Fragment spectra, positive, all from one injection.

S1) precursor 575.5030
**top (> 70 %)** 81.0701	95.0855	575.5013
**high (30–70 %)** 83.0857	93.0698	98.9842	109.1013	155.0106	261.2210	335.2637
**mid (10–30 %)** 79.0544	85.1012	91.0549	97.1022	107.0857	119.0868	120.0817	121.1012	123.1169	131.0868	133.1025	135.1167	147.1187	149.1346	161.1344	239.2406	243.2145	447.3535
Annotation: By mass alone: 135.1167 C10H15+, 123.1169 C9H15+, 121.1012 C9H13+, 120.0817 C8H10N+, 109.1013 C8H13+, 107.0857 C8H11+, 97.1022 C7H13+, 95.0855 C7H11+, 93.0698 C7H9+, 91.0549 C7H7+, 85.1012 C6H13+, 83.0857 C6H11+, 81.0701 C6H9+, 79.0544 C6H7+. RT 4.7 min.

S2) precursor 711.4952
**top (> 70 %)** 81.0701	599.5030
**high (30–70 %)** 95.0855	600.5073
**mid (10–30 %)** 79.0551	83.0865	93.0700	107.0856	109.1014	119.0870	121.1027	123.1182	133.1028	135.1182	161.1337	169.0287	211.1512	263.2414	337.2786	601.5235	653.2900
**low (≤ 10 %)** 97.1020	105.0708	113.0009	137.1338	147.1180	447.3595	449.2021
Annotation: [M+H]+ of C40H71O8P; a weak lead is CCCCCC=CCC=CCCCCCCCC(=O)OCC(COP(=O)(O)OC)OC(=O)CCCCCCCC=CCC=CCCCCC or something close to it. Class: Glycerophospholipids. RT 4.8 min.
Structure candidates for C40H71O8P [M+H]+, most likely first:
  CCCCCC=CCC=CCCCCCCCC(=O)OCC(COP(=O)(O)OC)OC(=O)CCCCCCCC=CCC=CCCCCC, p=55%
  none of these, p=45%
Peak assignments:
  m/z 79.0551 C6H7+
  m/z 81.0701 C6H9+
  m/z 83.0865 C6H11+
  m/z 93.0700 C7H9+
  m/z 95.0855 C7H11+
  m/z 97.1020 C7H13+
  m/z 105.0708 C8H9+
  m/z 107.0856 C8H11+
  m/z 109.1014 C8H13+
  m/z 113.0009 CH6O4P+
  m/z 147.1180 C11H15+
  m/z 161.1337 C12H17+
  m/z 447.3595 C25H52O4P+
  m/z 599.5030 C39H67O4+ (loss of CH5O4P)
  m/z 601.5235 C39H69O4+ (loss of CH3O4P)

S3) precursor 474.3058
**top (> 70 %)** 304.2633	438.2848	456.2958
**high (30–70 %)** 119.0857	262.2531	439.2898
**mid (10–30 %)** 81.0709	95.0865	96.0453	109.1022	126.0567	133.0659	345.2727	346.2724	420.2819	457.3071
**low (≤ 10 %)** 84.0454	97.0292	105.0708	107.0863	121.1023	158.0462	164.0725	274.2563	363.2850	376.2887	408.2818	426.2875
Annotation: Ion formula probably C24H44NO8+. RT 4.6 min.
Peak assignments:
  m/z 81.0709 C6H9+
  m/z 84.0454 C4H6NO+
  m/z 95.0865 C7H11+
  m/z 96.0453 C5H6NO+
  m/z 97.0292 C5H5O2+
  m/z 105.0708 C8H9+
  m/z 107.0863 C8H11+
  m/z 109.1022 C8H13+
  m/z 119.0857 C9H11+
  m/z 121.1023 C9H13+
  m/z 133.0659 C9H9O+
  m/z 262.2531 C18H32N+
  m/z 304.2633 C20H34NO+ (loss of C4H10O7)
  m/z 346.2724 C22H36NO2+ (loss of C2H8O6)
  m/z 426.2875 C23H40NO6+ (loss of CH4O2)
  m/z 438.2848 C24H40NO6+ (loss of 2 H2O)
  m/z 456.2958 C24H42NO7+ (loss of H2O)

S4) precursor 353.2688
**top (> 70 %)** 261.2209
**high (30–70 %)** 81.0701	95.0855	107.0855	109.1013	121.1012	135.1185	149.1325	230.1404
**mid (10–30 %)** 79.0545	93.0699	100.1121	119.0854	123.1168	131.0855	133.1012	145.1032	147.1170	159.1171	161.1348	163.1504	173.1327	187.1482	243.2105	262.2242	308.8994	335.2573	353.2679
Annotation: A weak lead: MG 18:3, C21H36O4, [M+H]+. RT 4.8 min.
Peak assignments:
  m/z 79.0545 C6H7+
  m/z 81.0701 C6H9+
  m/z 93.0699 C7H9+
  m/z 95.0855 C7H11+
  m/z 107.0855 C8H11+
  m/z 109.1013 C8H13+
  m/z 119.0854 C9H11+
  m/z 121.1012 C9H13+
  m/z 123.1168 C9H15+
  m/z 131.0855 C10H11+
  m/z 133.1012 C10H13+
  m/z 147.1170 C11H15+
  m/z 149.1325 C11H17+
  m/z 159.1171 C12H15+ (loss of C9H22O4)
  m/z 173.1327 C13H17+ (loss of C8H20O4)
  m/z 187.1482 C14H19+ (loss of C7H18O4)
  m/z 243.2105 C18H27+ (loss of C3H10O4)
  m/z 261.2209 C18H29O+ (loss of C3H8O3)
  m/z 335.2573 C21H35O3+ (loss of H2O)
  m/z 353.2679 C21H37O4+ precursor

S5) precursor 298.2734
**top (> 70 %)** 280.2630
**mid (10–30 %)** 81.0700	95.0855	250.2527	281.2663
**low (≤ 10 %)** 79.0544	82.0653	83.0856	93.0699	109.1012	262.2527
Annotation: A weak lead: SPB 18:2;O2, C18H35NO2, [M+H]+. RT 4.8 min.
Peak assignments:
  m/z 79.0544 C6H7+
  m/z 81.0700 C6H9+
  m/z 82.0653 C5H8N+
  m/z 83.0856 C6H11+
  m/z 93.0699 C7H9+
  m/z 95.0855 C7H11+
  m/z 109.1012 C8H13+ (loss of C10H23NO2)
  m/z 250.2527 C17H32N+ (loss of CH4O2)
  m/z 262.2527 C18H32N+ (loss of 2 H2O)
  m/z 280.2630 C18H34NO+ (loss of H2O)

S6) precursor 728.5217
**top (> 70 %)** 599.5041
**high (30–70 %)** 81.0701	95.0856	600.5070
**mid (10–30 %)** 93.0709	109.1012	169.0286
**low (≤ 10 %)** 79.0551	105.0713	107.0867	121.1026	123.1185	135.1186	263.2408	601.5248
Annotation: Likely CCCCCC=CCC=CCCCCCCCC(=O)OCC(COP(=O)(O)OC)OC(=O)CCCCCCCC=CCC=CCCCCC or a close isomer (C40H71O8P, [M+NH4]+). RT 4.8 min.
Structure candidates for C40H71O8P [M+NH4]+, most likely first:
  CCCCCC=CCC=CCCCCCCCC(=O)OCC(COP(=O)(O)OC)OC(=O)CCCCCCCC=CCC=CCCCCC, p=72%
  CCC=CCC=CCC=CCCCCCCCCCC(=O)OC(COC(=O)CCCCCCCC=CCCCCCC)COP(=O)(O)OC, p=3%
  none of these, p=25%
Peak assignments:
  m/z 79.0551 C6H7+
  m/z 81.0701 C6H9+
  m/z 93.0709 C7H9+
  m/z 95.0856 C7H11+
  m/z 107.0867 C8H11+
  m/z 109.1012 C8H13+
  m/z 599.5041 C39H67O4+ (loss of CH8NO4P)

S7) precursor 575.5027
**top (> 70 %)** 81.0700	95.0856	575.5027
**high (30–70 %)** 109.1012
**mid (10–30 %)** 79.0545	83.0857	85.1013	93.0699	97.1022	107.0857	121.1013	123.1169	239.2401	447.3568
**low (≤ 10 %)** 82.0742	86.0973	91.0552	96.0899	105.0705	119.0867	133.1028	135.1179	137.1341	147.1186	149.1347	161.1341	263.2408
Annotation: Candidate ion formulas, none certain: C37H67O4+, score 0.59. Top candidate: [M+H]+ of C37H66O4. If C37H67O4+: assigned ions: 135.1179 C10H15+, 123.1169 C9H15+, 121.1013 C9H13+, 119.0867 C9H11+, 109.1012 C8H13+, 107.0857 C8H11+, 105.0705 C8H9+, 97.1022 C7H13+, 95.0856 C7H11+, 93.0699 C7H9+, 91.0552 C7H7+, 85.1013 C6H13+, 83.0857 C6H11+, 81.0700 C6H9+, 79.0545 C6H7+. RT 4.9 min.

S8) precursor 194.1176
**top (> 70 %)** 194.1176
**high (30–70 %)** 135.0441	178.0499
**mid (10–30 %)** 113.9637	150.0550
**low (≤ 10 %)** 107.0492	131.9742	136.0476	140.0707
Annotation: Ion C11H16NO2+, likely [M+H]+ of C11H15NO2; structure open. RT 4.8 min.
Peak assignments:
  m/z 107.0492 C7H7O+ (loss of C4H9NO)
  m/z 135.0441 C8H7O2+ (loss of C3H9N)
  m/z 140.0707 C7H10NO2+ (loss of C4H6)
  m/z 150.0550 C8H8NO2+ (loss of C3H8)
  m/z 194.1176 C11H16NO2+ precursor

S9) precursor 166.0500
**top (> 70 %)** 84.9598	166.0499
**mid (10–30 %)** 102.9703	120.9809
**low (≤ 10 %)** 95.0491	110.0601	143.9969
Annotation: Likely calcium adduct ion: CaC2H12N3O3+. RT 4.8 min.

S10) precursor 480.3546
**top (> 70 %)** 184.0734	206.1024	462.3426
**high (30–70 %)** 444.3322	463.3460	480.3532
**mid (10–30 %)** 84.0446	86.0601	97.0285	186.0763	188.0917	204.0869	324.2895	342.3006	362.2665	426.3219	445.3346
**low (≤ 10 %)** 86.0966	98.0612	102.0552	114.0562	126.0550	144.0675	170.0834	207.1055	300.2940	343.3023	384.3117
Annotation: Losses from the precursor: H2O to 462.3426, 2 H2O to 444.3322, 3 H2O to 426.3219. By mass alone: 102.0552 C4H8NO2+, 98.0612 C5H8NO+, 86.0966 C5H12N+, 86.0601 C4H8NO+, 84.0446 C4H6NO+. RT 4.7 min.

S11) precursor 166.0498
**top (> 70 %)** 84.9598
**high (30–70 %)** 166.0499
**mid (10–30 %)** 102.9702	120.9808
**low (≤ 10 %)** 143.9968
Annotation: Likely calcium adduct ion: CaC2H12N3O3+. RT 4.7 min.

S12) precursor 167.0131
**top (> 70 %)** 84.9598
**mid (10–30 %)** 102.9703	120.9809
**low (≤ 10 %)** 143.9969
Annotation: Likely inorganic or metal-containing ion. RT 4.6 min.

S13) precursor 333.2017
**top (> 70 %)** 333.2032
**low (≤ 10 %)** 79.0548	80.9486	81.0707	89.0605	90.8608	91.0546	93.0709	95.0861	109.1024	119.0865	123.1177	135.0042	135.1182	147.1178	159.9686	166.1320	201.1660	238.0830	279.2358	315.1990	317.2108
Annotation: A weak lead: FA 18:3;O2, C18H30O4, [M+Na]+. This scan alone may not settle the call. RT 4.7 min.
Peak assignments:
  m/z 79.0548 C6H7+
  m/z 81.0707 C6H9+
  m/z 91.0546 C7H7+
  m/z 93.0709 C7H9+
  m/z 95.0861 C7H11+
  m/z 109.1024 C8H13+
  m/z 119.0865 C9H11+
  m/z 123.1177 C9H15+
  m/z 135.0042 C5H4NaO3+ (loss of C13H26O)
  m/z 147.1178 C11H15+ (loss of C7H15NaO4)
  m/z 333.2032 C18H30NaO4+ precursor

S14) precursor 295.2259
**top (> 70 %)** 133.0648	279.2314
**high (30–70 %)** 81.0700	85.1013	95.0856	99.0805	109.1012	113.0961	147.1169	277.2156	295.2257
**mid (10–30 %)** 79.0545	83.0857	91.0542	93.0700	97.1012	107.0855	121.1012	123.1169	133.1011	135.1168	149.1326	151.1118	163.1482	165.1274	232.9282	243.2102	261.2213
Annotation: Ion formula C18H31O3+; adduct and structure open. RT 4.8 min.
Peak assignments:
  m/z 79.0545 C6H7+
  m/z 81.0700 C6H9+
  m/z 83.0857 C6H11+
  m/z 85.1013 C6H13+
  m/z 91.0542 C7H7+
  m/z 93.0700 C7H9+
  m/z 95.0856 C7H11+
  m/z 97.1012 C7H13+ (loss of C11H18O3)
  m/z 99.0805 C6H11O+ (loss of C12H20O2)
  m/z 107.0855 C8H11+ (loss of C10H20O3)
  m/z 109.1012 C8H13+ (loss of C10H18O3)
  m/z 113.0961 C7H13O+ (loss of C11H18O2)
  m/z 121.1012 C9H13+ (loss of C9H18O3)
  m/z 123.1169 C9H15+ (loss of C9H16O3)
  m/z 133.0648 C9H9O+ (loss of C9H22O2)
  m/z 133.1011 C10H13+ (loss of C8H18O3)
  m/z 135.1168 C10H15+ (loss of C8H16O3)
  m/z 147.1169 C11H15+ (loss of C7H16O3)
  m/z 149.1326 C11H17+ (loss of C7H14O3)
  m/z 151.1118 C10H15O+ (loss of C8H16O2)
  m/z 163.1482 C12H19+ (loss of C6H12O3)
  m/z 165.1274 C11H17O+ (loss of C7H14O2)
  m/z 277.2156 C18H29O2+ (loss of H2O)
  m/z 295.2257 C18H31O3+ precursor

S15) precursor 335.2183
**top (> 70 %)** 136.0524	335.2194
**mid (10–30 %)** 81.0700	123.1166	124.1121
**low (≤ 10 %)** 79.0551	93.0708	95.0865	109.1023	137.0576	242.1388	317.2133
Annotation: Ion formula probably C18H32NaO4+. This scan alone may not settle the call. RT 4.7 min.
Peak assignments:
  m/z 79.0551 C6H7+
  m/z 81.0700 C6H9+
  m/z 93.0708 C7H9+
  m/z 95.0865 C7H11+
  m/z 109.1023 C8H13+
  m/z 123.1166 C9H15+
  m/z 136.0524 C8H8O2+•
  m/z 335.2194 C18H32NaO4+ precursor

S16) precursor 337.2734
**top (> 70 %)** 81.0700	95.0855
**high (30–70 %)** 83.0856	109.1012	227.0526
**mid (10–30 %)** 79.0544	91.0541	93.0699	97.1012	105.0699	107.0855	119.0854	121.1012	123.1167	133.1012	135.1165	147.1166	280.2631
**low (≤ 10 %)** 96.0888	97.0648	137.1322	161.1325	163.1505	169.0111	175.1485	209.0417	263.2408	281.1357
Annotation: By mass alone: 161.1325 C12H17+, 147.1166 C11H15+, 137.1322 C10H17+, 135.1165 C10H15+, 133.1012 C10H13+, 123.1167 C9H15+, 121.1012 C9H13+, 119.0854 C9H11+, 109.1012 C8H13+, 107.0855 C8H11+, 105.0699 C8H9+, 97.1012 C7H13+, 95.0855 C7H11+, 93.0699 C7H9+, 91.0541 C7H7+, 83.0856 C6H11+, 81.0700 C6H9+, 79.0544 C6H7+. RT 4.9 min.

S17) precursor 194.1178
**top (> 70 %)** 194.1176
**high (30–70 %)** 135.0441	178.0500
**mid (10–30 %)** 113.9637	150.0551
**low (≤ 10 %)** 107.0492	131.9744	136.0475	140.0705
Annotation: Ion C11H16NO2+, likely [M+H]+ of C11H15NO2; structure open. RT 4.6 min.
Peak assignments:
  m/z 107.0492 C7H7O+ (loss of C4H9NO)
  m/z 135.0441 C8H7O2+ (loss of C3H9N)
  m/z 140.0705 C7H10NO2+ (loss of C4H6)
  m/z 150.0551 C8H8NO2+ (loss of C3H8)
  m/z 194.1176 C11H16NO2+ precursor

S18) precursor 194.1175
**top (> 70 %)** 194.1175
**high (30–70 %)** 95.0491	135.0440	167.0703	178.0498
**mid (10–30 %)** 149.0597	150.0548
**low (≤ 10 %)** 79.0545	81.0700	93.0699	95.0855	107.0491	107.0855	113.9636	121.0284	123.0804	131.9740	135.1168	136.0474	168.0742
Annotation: Ion formula C11H16NO2+; adduct and structure open. RT 4.9 min.
Peak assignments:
  m/z 79.0545 C6H7+ (loss of C5H9NO2)
  m/z 81.0700 C6H9+ (loss of C5H7NO2)
  m/z 93.0699 C7H9+ (loss of C4H7NO2)
  m/z 95.0491 C6H7O+ (loss of C5H9NO)
  m/z 95.0855 C7H11+ (loss of C4H5NO2)
  m/z 107.0491 C7H7O+ (loss of C4H9NO)
  m/z 107.0855 C8H11+ (loss of C3H5NO2)
  m/z 121.0284 C7H5O2+ (loss of C4H11N)
  m/z 123.0804 C8H11O+ (loss of C3H5NO)
  m/z 135.0440 C8H7O2+ (loss of C3H9N)
  m/z 135.1168 C10H15+ (loss of CHNO2)
  m/z 149.0597 C9H9O2+ (loss of C2H7N)
  m/z 150.0548 C8H8NO2+ (loss of C3H8)
  m/z 194.1175 C11H16NO2+ precursor

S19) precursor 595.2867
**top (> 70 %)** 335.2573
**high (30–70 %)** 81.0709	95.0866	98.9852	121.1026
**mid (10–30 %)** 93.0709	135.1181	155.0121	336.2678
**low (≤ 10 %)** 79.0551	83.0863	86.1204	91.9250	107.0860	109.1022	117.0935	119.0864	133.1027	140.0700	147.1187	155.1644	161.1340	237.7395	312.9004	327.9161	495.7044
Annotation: A weak lead: LPI 18:3, C27H47O12P, [M+H]+. RT 4.8 min.
Peak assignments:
  m/z 79.0551 C6H7+
  m/z 81.0709 C6H9+
  m/z 83.0863 C6H11+
  m/z 93.0709 C7H9+
  m/z 95.0866 C7H11+
  m/z 98.9852 H4O4P+
  m/z 107.0860 C8H11+
  m/z 109.1022 C8H13+
  m/z 119.0864 C9H11+
  m/z 335.2573 C21H35O3+
  m/z 336.2678 C21H36O3+•

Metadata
Species: Zea mays
MS platform: Q-Exactive
Preparation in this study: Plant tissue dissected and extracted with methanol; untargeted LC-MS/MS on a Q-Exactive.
Sample metadata: extract: methanol; treatment: untreated control; material: corn plant tissue
Title: Corn-Bacillus Interaction V
